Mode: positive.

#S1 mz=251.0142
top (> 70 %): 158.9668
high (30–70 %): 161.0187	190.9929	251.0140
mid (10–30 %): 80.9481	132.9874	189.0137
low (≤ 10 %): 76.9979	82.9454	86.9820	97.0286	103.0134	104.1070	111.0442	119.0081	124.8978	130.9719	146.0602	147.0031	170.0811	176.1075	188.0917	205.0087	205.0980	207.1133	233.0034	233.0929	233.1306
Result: Likely calcium adduct ion: CaC6H13NO5S+. tR 0.7 min.

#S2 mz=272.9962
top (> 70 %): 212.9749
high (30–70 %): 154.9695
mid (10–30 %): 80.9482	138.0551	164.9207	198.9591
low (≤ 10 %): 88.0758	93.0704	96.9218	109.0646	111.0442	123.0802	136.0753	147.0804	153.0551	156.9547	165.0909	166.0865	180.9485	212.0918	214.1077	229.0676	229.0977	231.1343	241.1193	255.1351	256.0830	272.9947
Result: Losses from the precursor: C2H4O2 to 212.9749. tR 0.7 min.

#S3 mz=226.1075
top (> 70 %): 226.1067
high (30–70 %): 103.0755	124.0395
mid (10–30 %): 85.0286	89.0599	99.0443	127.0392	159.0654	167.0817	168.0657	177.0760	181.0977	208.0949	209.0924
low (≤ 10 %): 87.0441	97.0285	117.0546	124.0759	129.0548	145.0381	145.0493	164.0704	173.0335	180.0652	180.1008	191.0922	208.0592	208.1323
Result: Losses from the precursor: C2H6O to 180.0652. By mass alone: 168.0657 C8H10NO3+, 167.0817 C8H11N2O2+, 159.0654 C7H11O4+, 129.0548 C6H9O3+, 127.0392 C6H7O3+, 124.0759 C7H10NO+, 124.0395 C6H6NO2+, 117.0546 C5H9O3+, 103.0755 C5H11O2+, 99.0443 C5H7O2+, 97.0285 C5H5O2+, 89.0599 C4H9O2+, 87.0441 C4H7O2+, 85.0286 C4H5O2+. tR 1.0 min.

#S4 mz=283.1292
top (> 70 %): 283.1299 [C13H19N2O5+ (precursor)]
high (30–70 %): 137.0462	265.1190 [C13H17N2O4+ (H2O lost)]
mid (10–30 %): 89.0599 [C4H9O2+]	237.1250	266.1035 [C13H16NO5+ (NH3 lost)]
low (≤ 10 %): 110.0602 [C6H8NO+]	124.0757 [C7H10NO+]	131.0852 [C10H11+]	133.0858 [C6H13O3+]	133.1010 [C10H13+]	136.0754 [C8H10NO+]	176.1071 [C11H14NO+]	178.0861 [C10H12NO2+]	193.0982 [C10H13N2O2+ (C3H6O3 lost)]	209.0938	219.1132 [C12H15N2O2+ (CH2O2 + H2O lost)]	220.0965 [C12H14NO3+ (CH5NO2 lost)]	221.1300	222.1127 [C12H16NO3+ (CH3NO2 lost)]	233.0929 [C12H13N2O3+ (CH6O2 lost)]	237.0875 [C11H13N2O4+ (C2H6O lost)]	238.1086 [C12H16NO4+ (CH3NO lost)]	247.1108	248.0926 [C13H14NO4+ (H2O + NH3 lost)]	251.1035 [C12H15N2O4+ (CH4O lost)]	265.0822	265.1553
Result: Best ion formula, uncertain: C13H19N2O5+. tR 1.5 min.

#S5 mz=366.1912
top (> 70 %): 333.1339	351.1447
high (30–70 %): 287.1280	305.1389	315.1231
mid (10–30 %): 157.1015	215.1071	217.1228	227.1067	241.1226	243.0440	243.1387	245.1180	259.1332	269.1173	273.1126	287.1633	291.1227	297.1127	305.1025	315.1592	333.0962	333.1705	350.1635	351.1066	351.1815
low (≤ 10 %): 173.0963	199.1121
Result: Likely formula C19H24O6 ([M+NH4]+, ion C19H28NO6+). Much of the strong signal is not assigned to this ion. tR 4.7 min.

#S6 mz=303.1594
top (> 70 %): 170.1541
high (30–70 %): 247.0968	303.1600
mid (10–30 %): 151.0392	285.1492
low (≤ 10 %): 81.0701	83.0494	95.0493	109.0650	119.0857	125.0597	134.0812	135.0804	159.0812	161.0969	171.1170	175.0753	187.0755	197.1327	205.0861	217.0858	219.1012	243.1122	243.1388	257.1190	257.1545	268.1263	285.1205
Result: The ion is C18H23O4+. tR 5.5 min.

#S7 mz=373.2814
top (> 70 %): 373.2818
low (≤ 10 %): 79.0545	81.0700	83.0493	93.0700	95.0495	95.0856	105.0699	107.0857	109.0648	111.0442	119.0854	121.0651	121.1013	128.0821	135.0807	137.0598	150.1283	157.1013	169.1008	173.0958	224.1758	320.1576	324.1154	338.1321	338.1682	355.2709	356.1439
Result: Losses from the precursor: H2O to 355.2709. By mass alone: 173.0958 C12H13O+, 157.1013 C12H13+, 150.1283 C10H16N+, 137.0598 C8H9O2+, 135.0807 C9H11O+, 128.0821 C5H10N3O+, 121.1013 C9H13+, 121.0651 C8H9O+, 119.0854 C9H11+, 111.0442 C6H7O2+, 109.0648 C7H9O+, 107.0857 C8H11+, 105.0699 C8H9+, 95.0856 C7H11+, 95.0495 C6H7O+, 93.0700 C7H9+, 83.0493 C5H7O+, 81.0700 C6H9+, 79.0545 C6H7+. tR 5.9 min.

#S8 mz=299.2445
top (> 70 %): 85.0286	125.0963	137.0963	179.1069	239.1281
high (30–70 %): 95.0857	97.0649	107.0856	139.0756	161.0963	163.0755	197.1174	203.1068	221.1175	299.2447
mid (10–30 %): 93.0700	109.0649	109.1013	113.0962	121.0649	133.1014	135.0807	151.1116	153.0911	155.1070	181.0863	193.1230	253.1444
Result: By mass alone: 133.1014 C10H13+, 109.1013 C8H13+, 107.0856 C8H11+, 97.0649 C6H9O+, 95.0857 C7H11+, 93.0700 C7H9+, 85.0286 C4H5O2+. tR 5.9 min.

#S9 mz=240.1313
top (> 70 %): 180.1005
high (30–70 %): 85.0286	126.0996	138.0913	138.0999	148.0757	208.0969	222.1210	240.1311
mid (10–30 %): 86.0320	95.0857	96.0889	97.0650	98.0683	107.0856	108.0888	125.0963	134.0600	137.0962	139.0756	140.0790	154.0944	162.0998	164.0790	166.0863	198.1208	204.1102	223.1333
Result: The ion is C13H19O4+. The selected precursor is its M+1 isotope peak. tR 6.0 min.

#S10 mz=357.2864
top (> 70 %): 357.2866 [C18H37N4O3+ (precursor)]
mid (10–30 %): 81.0701 [C6H9+]	95.0857 [C7H11+]	123.0805 [C8H11O+]	224.1759 [C12H22N3O+]	254.2120 [C15H28NO2+]	339.2762 [C18H35N4O2+ (H2O lost)]
low (≤ 10 %): 79.0545 [C6H7+]	91.0542 [C7H7+]	93.0698 [C7H9+]	95.0492 [C6H7O+]	97.0649 [C6H9O+]	98.0715 [C4H8N3+]	104.1070 [C5H14NO+]	105.0699 [C8H9+]	109.0646 [C7H9O+]	119.0857 [C9H11+]	128.0820 [C5H10N3O+]	131.0856 [C10H11+]	141.0912 [C8H13O2+]	145.1014 [C11H13+]	150.1279 [C10H16N+]	294.1416	304.1628	322.1368	322.1730	340.1469	340.1835
Result: Best ion formula, uncertain: C18H37N4O3+. The call may need more than this one scan. tR 6.2 min.
Ranked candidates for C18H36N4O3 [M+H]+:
NCCCCCC(=O)NCCCCCC(=O)NCCCCCC(N)=O (in silico): 0.13
not listed: 0.87

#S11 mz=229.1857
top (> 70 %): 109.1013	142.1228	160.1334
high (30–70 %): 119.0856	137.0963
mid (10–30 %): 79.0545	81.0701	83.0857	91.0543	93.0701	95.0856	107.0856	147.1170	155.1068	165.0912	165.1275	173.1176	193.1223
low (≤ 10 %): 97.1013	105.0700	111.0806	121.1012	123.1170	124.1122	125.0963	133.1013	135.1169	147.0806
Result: No confident match or formula. tR 6.3 min.

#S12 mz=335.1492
top (> 70 %): 335.1479 [C18H23O6+ (precursor)]
high (30–70 %): 107.0855 [C8H11+]	151.0757 [C9H11O2+]	317.1392 [C18H21O5+ (H2O lost)]	317.1753
mid (10–30 %): 83.0494 [C5H7O+]	105.0699 [C8H9+]	119.0854 [C9H11+]	123.0806 [C8H11O+]	147.0808 [C10H11O+]	159.0804 [C11H11O+]	159.1170 [C12H15+]	161.0963 [C11H13O+]	175.0756 [C11H11O2+]	177.0912 [C11H13O2+]	187.1124 [C13H15O+]	191.1062 [C12H15O2+]	194.0818	215.1069 [C14H15O2+]	229.1226 [C15H17O2+]	233.1169 [C14H17O3+]	243.1384 [C16H19O2+ (C2H4O4 lost)]	257.1165	271.1326 [C17H19O3+ (CH2O2 + H2O lost)]	271.1675	275.1284 [C16H19O4+ (C2H4O2 lost)]	289.1443 [C17H21O4+ (CH2O2 lost)]	299.1646
Result: The ion is C18H23O6+. tR 6.6 min.

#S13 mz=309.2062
top (> 70 %): 309.2059 [C18H29O4+ (precursor)]
high (30–70 %): 151.0756 [C9H11O2+]	177.0912 [C11H13O2+]	189.1276 [C13H17O+]	207.1382 [C13H19O2+]	291.1953 [C18H27O3+ (H2O lost)]
mid (10–30 %): 83.0494 [C5H7O+]	109.1013 [C8H13+]	111.0807 [C7H11O+]	123.0807 [C8H11O+]	135.0806 [C9H11O+]	149.0962 [C10H13O+]	215.1434 [C15H19O+ (C3H10O3 lost)]	217.1222	233.1543 [C15H21O2+ (C3H8O2 lost)]	235.1330 [C14H19O3+ (C4H10O lost)]	273.1846 [C18H25O2+ (2 H2O lost)]	291.1592
low (≤ 10 %): 95.0856 [C7H11+]	107.0859 [C8H11+]	109.0650 [C7H9O+]	119.0858 [C9H11+]	133.1013 [C10H13+]	165.0909 [C10H13O2+]	173.1328 [C13H17+]	175.1121 [C12H15O+]	245.1537 [C16H21O2+ (C2H8O2 lost)]	251.1644 [C15H23O3+ (C3H6O lost)]
Result: The ion is C18H29O4+. This scan alone may not settle the call. tR 6.6 min.

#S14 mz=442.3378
top (> 70 %): 117.0911 [C6H13O2+]
high (30–70 %): 175.1331 [C9H19O3+]
mid (10–30 %): 115.0755 [C6H11O2+]	233.1750 [C12H25O4+]	273.1239	407.1644	425.3111 [C21H45O8+ (NH3 lost)]
low (≤ 10 %): 93.0699	95.0492 [C6H7O+]	97.0649 [C6H9O+]	101.0963 [C6H13O+]	105.0700	107.0856 [C8H11+]	109.0649 [C7H9O+]	119.0857 [C9H11+]	123.0804 [C8H11O+]	135.0804 [C9H11O+]	149.0961	251.1851 [C12H27O5+]	343.1538	343.1888	347.1491	361.1640	367.2692 [C18H39O7+ (C3H9NO lost)]	379.1743	389.1518	389.2033	407.2105
Result: Likely PPG (7), CC(O)COC(C)COC(C)COC(C)COC(C)COC(C)COC(C)CO (C21H44O8, [M+NH4]+). Likely class: Organooxygen compounds. tR 6.7 min.
Ranked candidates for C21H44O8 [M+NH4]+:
PPG (7), CC(O)COC(C)COC(C)COC(C)COC(C)COC(C)COC(C)CO: 0.70
CC(O)COCC(C)OCC(C)OCC(C)OCC(C)OCC(C)OCC(C)O: 0.04
not listed: 0.26

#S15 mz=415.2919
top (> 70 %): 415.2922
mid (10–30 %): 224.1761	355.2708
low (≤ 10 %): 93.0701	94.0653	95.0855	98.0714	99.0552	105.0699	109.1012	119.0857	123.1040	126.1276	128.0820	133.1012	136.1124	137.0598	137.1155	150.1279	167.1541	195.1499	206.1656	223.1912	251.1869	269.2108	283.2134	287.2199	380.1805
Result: Losses from the precursor: C2H4O2 to 355.2708. By mass alone: 167.1541 C10H19N2+, 150.1279 C10H16N+, 136.1124 C9H14N+, 133.1012 C10H13+, 128.0820 C5H10N3O+, 119.0857 C9H11+, 105.0699 C8H9+, 98.0714 C4H8N3+, 95.0855 C7H11+, 94.0653 C6H8N+. Ranked ion formulas (unconfirmed): C20H39N4O5+ 0.45. tR 6.8 min.

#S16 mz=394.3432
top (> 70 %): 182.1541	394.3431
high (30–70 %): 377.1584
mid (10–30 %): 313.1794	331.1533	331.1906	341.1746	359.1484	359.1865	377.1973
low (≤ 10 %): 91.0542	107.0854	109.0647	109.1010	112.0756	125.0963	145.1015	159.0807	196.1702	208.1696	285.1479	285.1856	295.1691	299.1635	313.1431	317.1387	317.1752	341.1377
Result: By mass alone: 145.1015 C11H13+, 125.0963 C8H13O+, 112.0756 C6H10NO+, 109.1010 C8H13+, 109.0647 C7H9O+, 107.0854 C8H11+, 91.0542 C7H7+. tR 7.2 min.

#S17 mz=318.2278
top (> 70 %): 91.0543 [C7H7+]
high (30–70 %): 81.0700 [C6H9+]	93.0700 [C7H9+]	95.0854 [C7H11+]	105.0700 [C8H9+]	107.0858 [C8H11+]	109.0646 [C7H9O+]	109.1012 [C8H13+]	119.0854 [C9H11+]	131.0858 [C10H11+]	133.1009 [C10H13+]	135.0808 [C9H11O+]	135.1169 [C10H15+]	139.0755 [C8H11O2+]	145.1016 [C11H13+]	149.0962 [C10H13O+]	167.0706 [C9H11O3+]	191.1073	203.1066	205.1228 [C13H17O2+]	223.1329 [C13H19O3+ (C3H13NO2 lost)]	226.2164 [C14H28NO+ (C2H4O4 lost)]	233.1542 [C15H21O2+ (CH11NO3 lost)]	237.1492 [C14H21O3+ (C2H11NO2 lost)]	237.1837	247.1335	251.1282	300.1634
Result: Best ion formula, uncertain: C16H32NO5+. tR 7.3 min.

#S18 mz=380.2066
top (> 70 %): 329.0578	347.1858	365.1962
high (30–70 %): 93.0700 [C7H9+]	95.0491 [C6H7O+]	111.0441 [C6H7O2+]	111.0806 [C7H11O+]	155.0703 [C8H11O3+]	193.0047	247.1320	287.0466	287.1639 [C18H23O3+ (C2H7NO3 lost)]	301.1801 [C19H25O3+ (CH5NO3 lost)]	319.1537 [C18H23O5+ (C2H7NO lost)]	319.1907 [C19H27O4+ (CH3NO2 lost)]	329.1746	347.0681	347.1485	365.1581
mid (10–30 %): 83.0857 [C6H11+]	99.0440 [C5H7O2+]	107.0858 [C8H11+]	205.1221 [C13H17O2+]	273.1841	283.1685	301.1431 [C18H21O4+ (C2H9NO2 lost)]	305.1745 [C18H25O4+ (C2H5NO2 lost)]	333.1699 [C19H25O5+ (CH5NO lost)]
Result: Best ion formula, uncertain: C20H30NO6+. tR 7.6 min.

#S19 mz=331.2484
top (> 70 %): 123.0442 [C7H7O2+]	295.2269 [C18H31O3+ (2 H2O lost)]
high (30–70 %): 81.0702 [C6H9+]	85.0287 [C4H5O2+]	93.0701 [C7H9+]	95.0854 [C7H11+]	105.0701 [C8H9+]	107.0857 [C8H11+]	119.0858 [C9H11+]	121.1014 [C9H13+]	125.0965 [C8H13O+]	151.0756 [C9H11O2+]	277.2163 [C18H29O2+ (3 H2O lost)]	289.1807	313.1800
mid (10–30 %): 79.0546 [C6H7+]	85.1014 [C6H13+]	95.0493 [C6H7O+]	109.0648 [C7H9O+]	113.0963 [C7H13O+]	133.1010 [C10H13+]	149.0964 [C10H13O+]	157.1014 [C12H13+]	161.0960 [C11H13O+]	171.1170 [C13H15+]	197.1331	285.1848	295.1708
Result: Likely formula C18H34O5 ([M+H]+, ion C18H35O5+). This scan alone may not settle the call. tR 8.1 min.

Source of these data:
Source given for the study: Ocean Environmental Samples
Acquired on: Q Exactive
Run details: method: Q Exactive
Title: 220420 EcoHABMBARI0421 EnvMetabOrbi
MassIVE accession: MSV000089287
